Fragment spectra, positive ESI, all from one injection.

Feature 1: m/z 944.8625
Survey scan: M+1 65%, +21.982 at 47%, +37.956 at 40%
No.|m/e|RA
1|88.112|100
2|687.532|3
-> Tentative composition C60H114NO6+. (p = 0.85). It comes off at 1041 s. Collision energy 25.

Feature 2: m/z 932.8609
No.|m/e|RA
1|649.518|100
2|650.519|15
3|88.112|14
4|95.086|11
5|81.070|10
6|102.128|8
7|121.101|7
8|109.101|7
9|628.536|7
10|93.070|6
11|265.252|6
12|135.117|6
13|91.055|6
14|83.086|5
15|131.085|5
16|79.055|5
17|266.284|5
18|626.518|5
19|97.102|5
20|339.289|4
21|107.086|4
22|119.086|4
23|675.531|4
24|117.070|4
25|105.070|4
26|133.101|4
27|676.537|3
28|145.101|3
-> Tentative composition C59H114NO6+. The spectrum may be mixed. It comes off at 1043 s. Collision energy 25.

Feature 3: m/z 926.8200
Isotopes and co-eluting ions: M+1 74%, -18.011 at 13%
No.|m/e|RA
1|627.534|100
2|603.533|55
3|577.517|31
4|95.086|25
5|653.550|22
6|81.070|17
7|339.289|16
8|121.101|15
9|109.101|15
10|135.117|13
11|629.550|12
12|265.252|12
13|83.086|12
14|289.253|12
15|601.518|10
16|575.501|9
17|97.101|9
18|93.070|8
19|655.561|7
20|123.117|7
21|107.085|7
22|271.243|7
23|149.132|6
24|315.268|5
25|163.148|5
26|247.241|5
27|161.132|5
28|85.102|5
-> Tentative composition C59H108NO6+. It comes off at 1044 s. Collision energy 25.
Annotated peaks: 81.070 C6H9+; 83.086 C6H11+; 85.102 C6H13+; 93.070 C7H9+; 95.086 C7H11+; 97.101 C7H13+; 107.085 C8H11+; 109.101 C8H13+; 121.101 C9H13+; 123.117 C9H15+; 135.117 C10H15+; 149.132 C11H17+; 161.132 C12H17+; 163.148 C12H19+; 265.252 C18H33O+; 271.243 C20H31+; 289.253 C20H33O+; 315.268 C22H35O+; 339.289 C21H39O3+; 601.518 C39H69O4+; 603.533 C39H71O4+; 627.534 C41H71O4+; 629.550 C41H73O4+; 653.550 C43H73O4+

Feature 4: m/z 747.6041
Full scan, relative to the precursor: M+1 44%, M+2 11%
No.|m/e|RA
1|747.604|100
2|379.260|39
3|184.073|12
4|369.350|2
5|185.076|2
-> Tentatively the lipid CE 24:6 (C51H80O2, [M+Na]+). (p = 0.66). It comes off at 1044 s. Collision energy 25.
Annotated peaks: 379.260 C24H36NaO2+; 747.604 C51H80NaO2+ precursor

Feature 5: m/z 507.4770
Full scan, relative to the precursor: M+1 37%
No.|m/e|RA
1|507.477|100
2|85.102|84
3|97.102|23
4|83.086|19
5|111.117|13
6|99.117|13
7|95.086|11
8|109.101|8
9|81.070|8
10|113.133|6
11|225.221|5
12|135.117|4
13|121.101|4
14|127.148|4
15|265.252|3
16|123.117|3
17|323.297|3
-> Tentatively the lipid MG 30:1 (C33H64O4, [M+H-H2O]+). (p = 0.61). It comes off at 1044 s. Collision energy 25.
Annotated peaks: 81.070 C6H9+; 83.086 C6H11+; 85.102 C6H13+; 95.086 C7H11+; 97.102 C7H13+; 99.117 C7H15+; 109.101 C8H13+; 111.117 C8H15+; 113.133 C8H17+; 121.101 C9H13+; 127.148 C9H19+; 135.117 C10H15+; 225.221 C15H29O+; 507.477 C33H63O3+ precursor

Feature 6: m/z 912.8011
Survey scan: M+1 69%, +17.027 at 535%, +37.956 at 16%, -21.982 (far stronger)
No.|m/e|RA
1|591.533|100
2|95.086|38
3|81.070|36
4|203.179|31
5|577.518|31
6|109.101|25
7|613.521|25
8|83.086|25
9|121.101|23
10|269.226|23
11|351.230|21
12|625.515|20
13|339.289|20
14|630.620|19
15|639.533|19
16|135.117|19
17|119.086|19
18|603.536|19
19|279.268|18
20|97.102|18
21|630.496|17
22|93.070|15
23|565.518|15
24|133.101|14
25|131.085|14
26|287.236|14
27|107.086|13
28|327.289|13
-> Composition C58H106NO6+; not identified further. Likely class: Glycerolipids. (p = 0.99). It comes off at 1044 s. Collision energy 25.
Annotated peaks: 81.070 C6H9+; 83.086 C6H11+; 93.070 C7H9+; 95.086 C7H11+; 97.102 C7H13+; 107.086 C8H11+; 109.101 C8H13+; 119.086 C9H11+; 121.101 C9H13+; 131.085 C10H11+; 133.101 C10H13+; 135.117 C10H15+; 203.179 C15H23+; 269.226 C20H29+; 279.268 C19H35O+; 327.289 C20H39O3+; 339.289 C21H39O3+; 565.518 C36H69O4+; 577.518 C37H69O4+; 603.536 C39H71O4+; 613.521 C40H69O4+; 630.620 C42H80NO2+

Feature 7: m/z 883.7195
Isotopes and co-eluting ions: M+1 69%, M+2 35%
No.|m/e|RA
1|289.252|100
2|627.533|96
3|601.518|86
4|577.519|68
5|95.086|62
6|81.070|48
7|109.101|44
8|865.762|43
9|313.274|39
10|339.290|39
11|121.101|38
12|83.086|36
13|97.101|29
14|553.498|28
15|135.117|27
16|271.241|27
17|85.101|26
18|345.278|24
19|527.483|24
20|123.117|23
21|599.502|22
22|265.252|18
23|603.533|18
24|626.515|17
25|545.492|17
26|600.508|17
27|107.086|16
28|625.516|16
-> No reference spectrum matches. Formula: undetermined. By mass alone: 135.117 C10H15+, 123.117 C9H15+, 121.101 C9H13+, 109.101 C8H13+, 107.086 C8H11+, 97.101 C7H13+, 95.086 C7H11+, 85.101 C6H13+, 83.086 C6H11+, 81.070 C6H9+. It comes off at 1044 s. Collision energy 25.

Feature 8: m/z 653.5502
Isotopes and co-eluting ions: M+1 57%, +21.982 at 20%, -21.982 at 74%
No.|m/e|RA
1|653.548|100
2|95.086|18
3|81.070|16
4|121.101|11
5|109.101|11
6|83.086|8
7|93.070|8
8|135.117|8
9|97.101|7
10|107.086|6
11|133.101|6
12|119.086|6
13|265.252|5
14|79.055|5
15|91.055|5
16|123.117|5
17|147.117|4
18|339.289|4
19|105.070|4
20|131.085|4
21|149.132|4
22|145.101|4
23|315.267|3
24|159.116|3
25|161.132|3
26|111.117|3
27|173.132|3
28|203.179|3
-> Tentative composition C43H73O4+. Likely class: Glycerolipids. (p = 0.88). It comes off at 1044 s. Collision energy 25.
Annotated peaks: 79.055 C6H7+; 81.070 C6H9+; 83.086 C6H11+; 91.055 C7H7+; 93.070 C7H9+; 95.086 C7H11+; 97.101 C7H13+; 105.070 C8H9+; 107.086 C8H11+; 109.101 C8H13+; 111.117 C8H15+; 119.086 C9H11+; 121.101 C9H13+; 123.117 C9H15+; 131.085 C10H11+; 133.101 C10H13+; 135.117 C10H15+; 145.101 C11H13+; 147.117 C11H15+; 149.132 C11H17+; 159.116 C12H15+; 161.132 C12H17+; 173.132 C13H17+; 203.179 C15H23+; 265.252 C18H33O+; 339.289 C21H39O3+; 653.548 C43H73O4+ precursor

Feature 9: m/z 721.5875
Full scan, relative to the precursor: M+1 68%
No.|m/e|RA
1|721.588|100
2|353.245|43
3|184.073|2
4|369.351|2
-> Tentatively the lipid CE 22:5 (C49H78O2, [M+Na]+). (p = 0.66). It comes off at 1045 s. Collision energy 25.
Annotated peaks: 353.245 C22H34NaO2+; 721.588 C49H78NaO2+ precursor

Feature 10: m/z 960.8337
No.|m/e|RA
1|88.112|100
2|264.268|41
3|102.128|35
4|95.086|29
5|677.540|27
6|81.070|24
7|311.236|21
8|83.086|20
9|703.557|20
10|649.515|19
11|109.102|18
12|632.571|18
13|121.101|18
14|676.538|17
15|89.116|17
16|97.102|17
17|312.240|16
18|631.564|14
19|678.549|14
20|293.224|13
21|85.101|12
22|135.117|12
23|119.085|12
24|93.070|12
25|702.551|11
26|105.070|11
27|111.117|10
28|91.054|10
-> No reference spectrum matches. Formula: undetermined. By mass alone: 135.117 C10H15+, 121.101 C9H13+, 119.085 C9H11+, 111.117 C8H15+, 109.102 C8H13+, 105.070 C8H9+, 102.128 C6H16N+, 97.102 C7H13+, 95.086 C7H11+, 93.070 C7H9+, 91.054 C7H7+, 88.112 C5H14N+, 85.101 C6H13+, 83.086 C6H11+, 81.070 C6H9+. It comes off at 1045 s. Collision energy 25.

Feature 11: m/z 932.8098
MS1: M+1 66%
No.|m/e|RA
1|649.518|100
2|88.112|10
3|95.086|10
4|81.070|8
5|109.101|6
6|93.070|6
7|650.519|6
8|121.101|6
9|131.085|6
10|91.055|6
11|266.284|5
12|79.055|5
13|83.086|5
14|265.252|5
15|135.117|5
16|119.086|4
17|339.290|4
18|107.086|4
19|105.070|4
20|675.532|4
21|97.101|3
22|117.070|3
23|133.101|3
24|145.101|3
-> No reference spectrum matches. Formula: undetermined. By mass alone: 131.085 C10H11+, 121.101 C9H13+, 109.101 C8H13+, 95.086 C7H11+, 93.070 C7H9+, 91.055 C7H7+, 88.112 C5H14N+, 81.070 C6H9+. It comes off at 1045 s. Collision energy 25.

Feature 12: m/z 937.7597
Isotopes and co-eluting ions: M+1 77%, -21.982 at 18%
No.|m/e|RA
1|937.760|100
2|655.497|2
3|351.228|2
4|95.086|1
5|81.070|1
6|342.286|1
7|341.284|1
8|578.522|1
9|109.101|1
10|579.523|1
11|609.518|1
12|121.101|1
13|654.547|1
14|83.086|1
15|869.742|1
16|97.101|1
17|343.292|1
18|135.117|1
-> Composition C58H106KO6+; not identified further. This ion alone may not settle the call. It comes off at 1045 s. Collision energy 25.

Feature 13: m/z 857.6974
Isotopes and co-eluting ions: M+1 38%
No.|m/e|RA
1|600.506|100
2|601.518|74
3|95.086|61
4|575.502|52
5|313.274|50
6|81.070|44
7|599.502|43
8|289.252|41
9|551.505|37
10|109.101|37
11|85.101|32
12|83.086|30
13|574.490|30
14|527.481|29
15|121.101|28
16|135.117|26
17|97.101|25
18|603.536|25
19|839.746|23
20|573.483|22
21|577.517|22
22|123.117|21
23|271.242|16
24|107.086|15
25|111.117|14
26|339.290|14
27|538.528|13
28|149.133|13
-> Composition C52H98KO6+; not identified further. Likely class: Glycerolipids. This ion alone may not settle the call. (p = 0.98). It comes off at 1046 s. Collision energy 25.
Annotated peaks: 81.070 C6H9+; 83.086 C6H11+; 85.101 C6H13+; 95.086 C7H11+; 97.101 C7H13+; 107.086 C8H11+; 109.101 C8H13+; 111.117 C8H15+; 121.101 C9H13+; 123.117 C9H15+; 135.117 C10H15+; 149.133 C11H17+; 271.242 C20H31+; 313.274 C19H37O3+; 339.290 C21H39O3+; 551.505 C35H67O4+; 575.502 C37H67O4+; 601.518 C39H69O4+; 603.536 C39H71O4+

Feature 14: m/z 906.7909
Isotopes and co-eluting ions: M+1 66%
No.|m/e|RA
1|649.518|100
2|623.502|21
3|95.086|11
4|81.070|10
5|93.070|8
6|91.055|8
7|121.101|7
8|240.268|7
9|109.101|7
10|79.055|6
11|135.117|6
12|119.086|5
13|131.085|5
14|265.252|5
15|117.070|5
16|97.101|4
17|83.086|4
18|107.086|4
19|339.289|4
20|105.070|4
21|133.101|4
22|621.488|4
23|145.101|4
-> Tentative composition C59H104NO5+. This ion alone may not settle the call. (p = 0.83). It comes off at 1046 s. Collision energy 25.
Annotated peaks: 79.055 C6H7+; 81.070 C6H9+; 83.086 C6H11+; 91.055 C7H7+; 93.070 C7H9+; 95.086 C7H11+; 97.101 C7H13+; 105.070 C8H9+; 107.086 C8H11+; 109.101 C8H13+; 117.070 C9H9+; 119.086 C9H11+; 121.101 C9H13+; 131.085 C10H11+; 135.117 C10H15+; 240.268 C16H34N+; 265.252 C18H33O+; 339.289 C21H39O3+; 649.518 C43H69O4+

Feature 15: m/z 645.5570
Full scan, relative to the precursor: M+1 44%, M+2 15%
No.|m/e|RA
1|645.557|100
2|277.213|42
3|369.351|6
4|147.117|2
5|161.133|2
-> Tentatively the lipid CE 16:1 (C43H74O2, [M+Na]+). (p = 0.62). It comes off at 1046 s. Collision energy 25.
Annotated peaks: 147.117 C11H15+; 277.213 C16H30NaO2+; 369.351 C27H45+; 645.557 C43H74NaO2+ precursor

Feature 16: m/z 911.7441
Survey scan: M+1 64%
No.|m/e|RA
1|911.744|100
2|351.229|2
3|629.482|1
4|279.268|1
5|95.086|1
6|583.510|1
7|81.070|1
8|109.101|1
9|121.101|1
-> Tentative composition C59H100NaO5+. (p = 0.51). It comes off at 1046 s. Collision energy 25.
Annotated peaks: 81.070 C6H9+; 95.086 C7H11+; 109.101 C8H13+; 121.101 C9H13+; 279.268 C19H35O+; 351.229 C22H32NaO2+; 583.510 C39H67O3+; 911.744 C59H100NaO5+ precursor

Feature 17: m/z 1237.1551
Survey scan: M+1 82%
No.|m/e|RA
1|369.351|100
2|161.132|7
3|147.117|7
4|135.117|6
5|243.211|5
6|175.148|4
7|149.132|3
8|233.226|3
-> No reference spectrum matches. Formula: undetermined. By mass alone: 161.132 C12H17+, 147.117 C11H15+, 135.117 C10H15+. It comes off at 1047 s. Collision energy 25.

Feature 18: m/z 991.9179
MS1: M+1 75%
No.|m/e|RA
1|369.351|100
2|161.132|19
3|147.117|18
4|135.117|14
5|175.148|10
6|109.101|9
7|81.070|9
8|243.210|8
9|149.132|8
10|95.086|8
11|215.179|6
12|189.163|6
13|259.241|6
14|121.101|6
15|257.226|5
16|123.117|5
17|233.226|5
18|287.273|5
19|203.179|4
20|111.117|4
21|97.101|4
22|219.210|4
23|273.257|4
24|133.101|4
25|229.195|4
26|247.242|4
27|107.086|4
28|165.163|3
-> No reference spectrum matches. Formula: undetermined. By mass alone: 161.132 C12H17+, 149.132 C11H17+, 147.117 C11H15+, 135.117 C10H15+, 123.117 C9H15+, 121.101 C9H13+, 109.101 C8H13+, 95.086 C7H11+, 81.070 C6H9+. It comes off at 1047 s. Collision energy 25.

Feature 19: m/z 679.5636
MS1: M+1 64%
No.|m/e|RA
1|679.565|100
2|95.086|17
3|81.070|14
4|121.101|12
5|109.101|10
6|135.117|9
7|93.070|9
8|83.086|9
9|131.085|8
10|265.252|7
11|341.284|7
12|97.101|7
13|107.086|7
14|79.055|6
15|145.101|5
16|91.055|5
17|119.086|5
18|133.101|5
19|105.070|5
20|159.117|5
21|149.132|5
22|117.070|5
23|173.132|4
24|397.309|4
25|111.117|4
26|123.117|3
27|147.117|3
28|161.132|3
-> Ion C45H75O4+, likely [M+H-H2O]+ of C45H76O5; structure open. (p = 0.80). It comes off at 1047 s. Collision energy 25.
Annotated peaks: 79.055 C6H7+; 81.070 C6H9+; 83.086 C6H11+; 91.055 C7H7+; 93.070 C7H9+; 95.086 C7H11+; 97.101 C7H13+; 105.070 C8H9+; 107.086 C8H11+; 109.101 C8H13+; 111.117 C8H15+; 117.070 C9H9+; 119.086 C9H11+; 121.101 C9H13+; 123.117 C9H15+; 131.085 C10H11+; 133.101 C10H13+; 135.117 C10H15+; 145.101 C11H13+; 147.117 C11H15+; 149.132 C11H17+; 159.117 C12H15+; 161.132 C12H17+; 173.132 C13H17+; 265.252 C18H33O+; 341.284 C24H37O+; 397.309 C27H41O2+; 679.565 C45H75O4+ precursor

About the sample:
Source: Homo sapiens
Acquired on: ABI Sciex 6600 TripleTOF
Strain: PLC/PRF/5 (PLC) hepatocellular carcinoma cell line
Material: Cultured cells
Genotype: wild type
Sample: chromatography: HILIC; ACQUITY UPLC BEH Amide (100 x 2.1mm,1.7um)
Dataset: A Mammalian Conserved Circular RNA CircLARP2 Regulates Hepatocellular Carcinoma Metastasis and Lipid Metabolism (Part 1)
